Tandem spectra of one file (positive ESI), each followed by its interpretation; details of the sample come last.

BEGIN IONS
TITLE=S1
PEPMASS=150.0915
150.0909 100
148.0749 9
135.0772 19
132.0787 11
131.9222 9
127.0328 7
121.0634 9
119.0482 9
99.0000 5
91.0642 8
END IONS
Ion formula C9H12NO+; adduct and structure open. Elutes at 22 s.

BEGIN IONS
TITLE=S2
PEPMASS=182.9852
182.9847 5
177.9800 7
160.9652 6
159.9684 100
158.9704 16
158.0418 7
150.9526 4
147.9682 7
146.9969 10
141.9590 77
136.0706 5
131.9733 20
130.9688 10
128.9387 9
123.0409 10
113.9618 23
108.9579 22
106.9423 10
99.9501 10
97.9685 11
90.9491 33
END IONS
Reads as inorganic or metal-containing ion. Confidence 0.80. Elutes at 22 s.

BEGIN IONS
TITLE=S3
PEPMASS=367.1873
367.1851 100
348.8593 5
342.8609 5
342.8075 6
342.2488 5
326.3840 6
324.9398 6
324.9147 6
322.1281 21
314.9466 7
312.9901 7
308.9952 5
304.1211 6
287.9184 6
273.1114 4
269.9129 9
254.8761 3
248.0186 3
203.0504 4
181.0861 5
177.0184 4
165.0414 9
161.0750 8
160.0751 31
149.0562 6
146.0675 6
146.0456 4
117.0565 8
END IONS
C18H27N2O6+; most likely C18H26N2O6 as [M+H]+. No structure assigned. This scan alone may not settle the call. Confidence 0.93. Elutes at 42 s.
Possible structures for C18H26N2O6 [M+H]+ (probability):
0.48 CN(C)CCc1c[nH]c2ccc(OC3OC(CO)C(O)C(O)C3O)cc12
0.17 CN(C)CCc1c[nH]c2cc(OC3OC(CO)C(O)C(O)C3O)ccc12
0.35 other
Peak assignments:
146.0456 C5H8NO4+
149.0562 C4H9N2O4+
160.0751 C10H10NO+
177.0184 C9H5O4+ (loss of C9H22N2O2)
181.0861 C10H13O3+ (loss of C8H14N2O3)
273.1114 C16H17O4+ (loss of C2H10N2O2)
322.1281 C16H20NO6+ (loss of C2H7N)
367.1851 precursor

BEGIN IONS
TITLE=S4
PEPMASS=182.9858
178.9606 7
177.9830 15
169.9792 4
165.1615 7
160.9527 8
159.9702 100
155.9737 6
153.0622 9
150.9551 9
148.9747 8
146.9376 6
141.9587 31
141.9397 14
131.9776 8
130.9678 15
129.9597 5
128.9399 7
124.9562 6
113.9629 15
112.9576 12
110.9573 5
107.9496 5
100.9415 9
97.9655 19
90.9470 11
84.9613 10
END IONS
Reads as inorganic or metal-containing ion. This scan alone may not settle the call. Confidence 0.78. Elutes at 55 s.

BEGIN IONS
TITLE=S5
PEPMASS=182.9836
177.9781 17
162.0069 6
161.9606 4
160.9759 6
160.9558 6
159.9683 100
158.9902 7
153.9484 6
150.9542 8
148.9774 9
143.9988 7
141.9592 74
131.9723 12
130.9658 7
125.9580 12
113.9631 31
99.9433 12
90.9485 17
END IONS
Reads as inorganic or metal-containing ion. Confidence 0.80. Elutes at 56 s.

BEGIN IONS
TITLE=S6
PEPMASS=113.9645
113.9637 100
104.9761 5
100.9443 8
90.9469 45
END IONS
Likely iron adduct ion: FeC2H4NO+. This scan alone may not settle the call. Confidence 0.94. Elutes at 72 s.

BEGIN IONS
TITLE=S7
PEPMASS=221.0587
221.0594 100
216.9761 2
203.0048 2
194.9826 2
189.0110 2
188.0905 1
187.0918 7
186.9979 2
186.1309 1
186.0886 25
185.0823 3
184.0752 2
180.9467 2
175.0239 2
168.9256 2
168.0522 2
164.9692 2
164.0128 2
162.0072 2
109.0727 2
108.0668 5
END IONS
C10H10ClN4+; most likely C10H9ClN4 as [M+H]+. No structure assigned. This scan alone may not settle the call. Confidence 0.92. Elutes at 78 s.
Peak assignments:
185.0823 C10H9N4+ (loss of HCl)
221.0594 precursor

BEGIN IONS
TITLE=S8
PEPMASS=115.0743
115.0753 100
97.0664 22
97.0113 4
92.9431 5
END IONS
Ion formula C6H11O2+; adduct and structure open. This scan alone may not settle the call. Elutes at 92 s.

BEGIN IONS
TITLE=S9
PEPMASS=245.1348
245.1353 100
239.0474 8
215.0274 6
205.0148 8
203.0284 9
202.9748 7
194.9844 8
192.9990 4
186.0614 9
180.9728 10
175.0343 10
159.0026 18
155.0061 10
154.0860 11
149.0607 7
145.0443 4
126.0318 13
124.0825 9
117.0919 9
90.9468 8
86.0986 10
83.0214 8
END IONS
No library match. Formula: undetermined. Precursor loses C3H9N to 186.0614. Elutes at 107 s.

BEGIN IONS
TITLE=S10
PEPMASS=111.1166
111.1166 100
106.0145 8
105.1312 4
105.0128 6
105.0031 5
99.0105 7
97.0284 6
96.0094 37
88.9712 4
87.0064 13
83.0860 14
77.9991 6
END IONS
Ion formula probably C8H15+. This scan alone may not settle the call. Elutes at 108 s.

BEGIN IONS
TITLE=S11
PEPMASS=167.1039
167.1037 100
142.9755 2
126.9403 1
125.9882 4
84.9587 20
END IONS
Ion formula probably C8H16NaO2+. Another ion of the same compound would help confirm this. Elutes at 120 s.

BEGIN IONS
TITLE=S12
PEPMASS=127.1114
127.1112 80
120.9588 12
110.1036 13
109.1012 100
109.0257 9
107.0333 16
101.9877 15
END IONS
C8H15O+; most likely C8H14O as [M+H]+. No structure assigned. Confidence 0.86. Elutes at 120 s.
Peak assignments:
109.1012 C8H13+ (loss of H2O)
127.1112 precursor

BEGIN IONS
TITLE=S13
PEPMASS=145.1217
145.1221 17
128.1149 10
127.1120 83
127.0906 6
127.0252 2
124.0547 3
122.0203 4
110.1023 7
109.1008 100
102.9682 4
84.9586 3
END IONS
C8H17O2+; most likely C8H16O2 as [M+H]+. No structure assigned. Confidence 0.85. Elutes at 120 s.
Possible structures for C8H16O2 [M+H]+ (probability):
0.13 Tetrahydro-2,5-dimethyl-2H-pyranmethanol, CC1CCC(C)(CO)OC1
0.87 other
Peak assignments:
109.1008 C8H13+ (loss of 2 H2O)
127.1120 C8H15O+ (loss of H2O)
145.1221 precursor

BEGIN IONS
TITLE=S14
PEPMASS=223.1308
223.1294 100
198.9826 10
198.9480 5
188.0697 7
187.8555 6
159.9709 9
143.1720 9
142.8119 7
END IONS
Ion formula probably C11H20NaO3+. Another ion of the same compound would help confirm this. Elutes at 131 s.

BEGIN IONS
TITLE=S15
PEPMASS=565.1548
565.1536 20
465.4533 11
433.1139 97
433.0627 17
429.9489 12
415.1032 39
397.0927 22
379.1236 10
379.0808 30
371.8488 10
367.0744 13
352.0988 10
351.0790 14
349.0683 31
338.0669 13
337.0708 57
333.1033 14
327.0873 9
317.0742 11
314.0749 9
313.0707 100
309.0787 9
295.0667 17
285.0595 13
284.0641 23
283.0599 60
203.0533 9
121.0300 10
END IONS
[M+H]+ of C26H28O14; a weak lead is O=c1cc(-c2ccc(O)cc2)oc2c(C3OC(CO)C(O)C(O)C3OC3OC(CO)C(O)C3O)c(O)cc(O)c12 or something close to it. Confidence 0.52. Elutes at 135 s.
Possible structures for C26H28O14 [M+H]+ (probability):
0.10 Isovitexin 2''-O-arabinoside, O=c1cc(-c2ccc(O)cc2)oc2cc(O)c(C3OC(CO)C(O)C(O)C3OC3OCC(O)C(O)C3O)c(O)c12
0.06 O=c1cc(-c2ccc(O)cc2)oc2c(C3OC(CO)C(O)C(O)C3OC3OCC(O)C(O)C3O)c(O)cc(O)c12
0.04 O=c1cc(-c2ccc(O)cc2)oc2c(C3OC(CO)C(O)C(O)C3OC3OC(CO)C(O)C3O)c(O)cc(O)c12
0.80 other
Peak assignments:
203.0533 C8H11O6+
283.0599 C16H11O5+
285.0595 C12H13O8+
295.0667 C10H15O10+
309.0787 C11H17O10+
313.0707 C17H13O6+
327.0873 C18H15O6+
333.1033 C10H21O12+
337.0708 C19H13O6+
379.1236 C15H23O11+ (loss of C11H6O3)
397.0927 C21H17O8+ (loss of C5H12O6)
415.1032 C21H19O9+ (loss of C5H10O5)
433.0627 C16H17O14+ (loss of C10H12)
433.1139 C21H21O10+ (loss of C5H8O4)
565.1536 precursor

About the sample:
Species: Citrus sinensis
Mass spectrometer: maXis 4G
Sample: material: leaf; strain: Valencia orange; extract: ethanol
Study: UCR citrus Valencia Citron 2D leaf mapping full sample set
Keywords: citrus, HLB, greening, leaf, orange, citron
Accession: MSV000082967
